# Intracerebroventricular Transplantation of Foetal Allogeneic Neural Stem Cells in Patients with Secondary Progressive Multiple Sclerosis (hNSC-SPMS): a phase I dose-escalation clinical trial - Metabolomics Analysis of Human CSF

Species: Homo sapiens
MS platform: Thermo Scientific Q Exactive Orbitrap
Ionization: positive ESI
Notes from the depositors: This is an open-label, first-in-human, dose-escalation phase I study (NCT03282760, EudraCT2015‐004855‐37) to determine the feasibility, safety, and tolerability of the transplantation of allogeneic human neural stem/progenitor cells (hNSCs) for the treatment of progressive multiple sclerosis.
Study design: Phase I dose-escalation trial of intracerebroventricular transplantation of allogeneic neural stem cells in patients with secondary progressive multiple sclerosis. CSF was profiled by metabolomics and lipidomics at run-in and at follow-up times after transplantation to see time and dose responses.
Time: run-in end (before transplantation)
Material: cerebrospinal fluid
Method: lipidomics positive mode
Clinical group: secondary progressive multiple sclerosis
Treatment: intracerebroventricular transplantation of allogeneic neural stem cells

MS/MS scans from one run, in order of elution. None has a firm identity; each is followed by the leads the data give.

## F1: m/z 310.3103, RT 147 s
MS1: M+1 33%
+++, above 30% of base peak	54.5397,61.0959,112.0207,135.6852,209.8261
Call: Ion formula probably C20H40NO+. A better scan would help confirm this. Some main peaks are unassigned, so the spectrum may be mixed.

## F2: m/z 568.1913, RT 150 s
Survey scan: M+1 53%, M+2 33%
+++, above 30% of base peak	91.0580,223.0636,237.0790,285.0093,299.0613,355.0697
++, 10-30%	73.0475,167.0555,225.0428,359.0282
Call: Likely siloxane background ion.

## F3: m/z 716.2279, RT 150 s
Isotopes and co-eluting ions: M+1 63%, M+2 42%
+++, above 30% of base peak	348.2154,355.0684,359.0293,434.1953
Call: Likely siloxane background ion. A better scan would help confirm this.

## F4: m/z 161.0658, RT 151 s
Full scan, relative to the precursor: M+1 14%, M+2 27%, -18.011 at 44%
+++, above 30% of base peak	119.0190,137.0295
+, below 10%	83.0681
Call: Probably not a sample metabolite as such: magnesium adduct ion, MgC5H13O4+. A better scan would help confirm this.

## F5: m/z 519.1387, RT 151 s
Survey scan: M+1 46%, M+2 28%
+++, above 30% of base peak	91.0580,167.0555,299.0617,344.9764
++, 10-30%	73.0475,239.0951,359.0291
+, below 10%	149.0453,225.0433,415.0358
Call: Likely siloxane background ion.

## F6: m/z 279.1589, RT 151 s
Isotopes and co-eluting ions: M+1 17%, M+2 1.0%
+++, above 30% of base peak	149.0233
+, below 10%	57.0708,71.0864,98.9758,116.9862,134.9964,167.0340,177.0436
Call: [M+H]+ of C16H22O4; best candidate, uncertain: MEHP, CCCCC(CC)COC(=O)c1ccccc1C(=O)O.
Candidates for C16H22O4 [M+H]+, with the chance of each: MEHP, CCCCC(CC)COC(=O)c1ccccc1C(=O)O (55%); Dibutyl phthalate, CCCCOC(=O)c1ccccc1C(=O)OCCCC (8%); Octyl hydrogen phthalate, CCCCCCCCOC(=O)c1ccccc1C(=O)O (6%); Diisobutyl phthalate, CC(C)COC(=O)c1ccccc1C(=O)OCC(C)C (4%); none of these (27%)
Peaks: 57.0708 C4H9+; 71.0864 C5H11+; 149.0233 C8H5O3+; 167.0340 C8H7O4+

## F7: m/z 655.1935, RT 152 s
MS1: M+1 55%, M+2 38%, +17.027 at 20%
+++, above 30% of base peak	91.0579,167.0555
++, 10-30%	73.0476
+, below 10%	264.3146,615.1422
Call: Likely siloxane background ion.

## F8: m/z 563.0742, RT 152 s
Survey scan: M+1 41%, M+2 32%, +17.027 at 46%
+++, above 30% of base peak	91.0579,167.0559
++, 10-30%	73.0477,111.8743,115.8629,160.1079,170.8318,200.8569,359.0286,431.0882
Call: Likely siloxane background ion.

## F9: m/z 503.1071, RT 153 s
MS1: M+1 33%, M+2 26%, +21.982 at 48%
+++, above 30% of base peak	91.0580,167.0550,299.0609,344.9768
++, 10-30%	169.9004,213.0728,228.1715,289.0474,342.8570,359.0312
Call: Likely siloxane background ion.

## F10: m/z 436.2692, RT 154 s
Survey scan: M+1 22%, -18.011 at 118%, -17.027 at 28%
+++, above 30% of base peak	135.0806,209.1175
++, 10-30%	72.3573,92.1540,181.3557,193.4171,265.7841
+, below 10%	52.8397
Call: [M+NH4]+ of C24H34O6, probably CC(C)OCC(O)COc1ccc(C(C)(C)c2ccc(OCC(O)CO)cc2)cc1. Likely class: Benzene and substituted derivatives. A better scan would help confirm this.
Candidates for C24H34O6 [M+NH4]+, with the chance of each: CC(C)OCC(O)COc1ccc(C(C)(C)c2ccc(OCC(O)CO)cc2)cc1 (73%); none of these (27%)
Peaks: 135.0806 C9H11O+; 209.1175 C12H17O3+

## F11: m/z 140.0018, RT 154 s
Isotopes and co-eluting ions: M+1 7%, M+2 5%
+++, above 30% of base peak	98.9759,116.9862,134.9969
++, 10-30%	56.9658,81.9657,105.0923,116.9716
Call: Likely inorganic or metal-containing ion.

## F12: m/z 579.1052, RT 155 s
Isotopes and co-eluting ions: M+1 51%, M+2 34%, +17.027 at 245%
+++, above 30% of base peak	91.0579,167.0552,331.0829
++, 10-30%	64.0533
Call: Likely siloxane background ion. A better scan would help confirm this.

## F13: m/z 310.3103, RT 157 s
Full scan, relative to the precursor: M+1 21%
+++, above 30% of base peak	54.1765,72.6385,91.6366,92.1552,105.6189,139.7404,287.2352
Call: Composition C20H40NO+; not identified further. A better scan would help confirm this. Some main peaks are unassigned, so the spectrum may be mixed.

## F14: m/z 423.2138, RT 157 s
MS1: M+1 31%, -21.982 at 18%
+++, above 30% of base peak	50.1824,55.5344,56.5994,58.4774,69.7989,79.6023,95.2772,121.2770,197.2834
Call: Ion formula probably C24H32NaO5+. This ion alone may not settle the call. Some main peaks are unassigned, so the spectrum may be mixed.

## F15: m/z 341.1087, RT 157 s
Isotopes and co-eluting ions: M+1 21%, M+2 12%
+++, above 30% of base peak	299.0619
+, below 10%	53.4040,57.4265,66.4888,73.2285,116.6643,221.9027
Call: Likely siloxane background ion. A better scan would help confirm this.
